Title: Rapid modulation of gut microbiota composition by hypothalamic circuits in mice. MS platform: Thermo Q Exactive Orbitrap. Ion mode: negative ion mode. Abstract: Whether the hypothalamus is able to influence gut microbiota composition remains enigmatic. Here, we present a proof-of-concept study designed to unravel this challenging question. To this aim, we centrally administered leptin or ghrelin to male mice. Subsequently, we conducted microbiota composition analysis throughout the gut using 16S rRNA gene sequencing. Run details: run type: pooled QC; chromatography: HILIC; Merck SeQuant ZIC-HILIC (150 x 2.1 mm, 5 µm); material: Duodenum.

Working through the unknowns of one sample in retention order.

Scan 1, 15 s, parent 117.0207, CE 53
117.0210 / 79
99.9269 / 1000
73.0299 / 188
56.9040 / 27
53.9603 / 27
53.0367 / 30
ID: Likely inorganic or metal-containing ion. Confidence 0.65. The spectrum may be mixed.

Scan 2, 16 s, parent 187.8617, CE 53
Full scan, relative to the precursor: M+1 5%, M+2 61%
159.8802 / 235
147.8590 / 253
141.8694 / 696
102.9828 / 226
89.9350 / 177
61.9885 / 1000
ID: Likely inorganic or metal-containing ion. Confidence 0.80.

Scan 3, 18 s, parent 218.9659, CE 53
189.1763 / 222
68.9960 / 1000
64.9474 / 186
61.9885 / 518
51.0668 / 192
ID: Tentative composition C3H2ClF6O2-. A better scan would help confirm this. Some main peaks are unassigned, so the spectrum may be mixed.

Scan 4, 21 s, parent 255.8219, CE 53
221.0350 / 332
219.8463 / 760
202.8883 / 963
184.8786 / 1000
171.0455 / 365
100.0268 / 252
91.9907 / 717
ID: Likely inorganic or metal-containing ion. Confidence 0.80.

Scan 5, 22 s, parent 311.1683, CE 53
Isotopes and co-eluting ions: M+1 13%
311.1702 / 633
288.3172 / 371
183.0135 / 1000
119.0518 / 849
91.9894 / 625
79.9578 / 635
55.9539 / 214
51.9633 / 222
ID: The ion is C17H27O3S-. A better scan would help confirm this.

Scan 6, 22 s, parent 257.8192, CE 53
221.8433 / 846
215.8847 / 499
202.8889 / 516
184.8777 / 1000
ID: Likely inorganic or metal-containing ion. Confidence 0.65.

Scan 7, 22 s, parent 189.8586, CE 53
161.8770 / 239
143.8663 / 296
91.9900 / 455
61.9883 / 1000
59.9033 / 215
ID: Likely inorganic or metal-containing ion. A better scan would help confirm this. Confidence 0.78.

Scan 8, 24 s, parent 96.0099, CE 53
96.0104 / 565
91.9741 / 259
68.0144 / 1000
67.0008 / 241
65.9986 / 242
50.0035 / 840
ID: Mass differences fit CO to 68.0144, CH2O to 65.9986, CH2O2 to 50.0035.
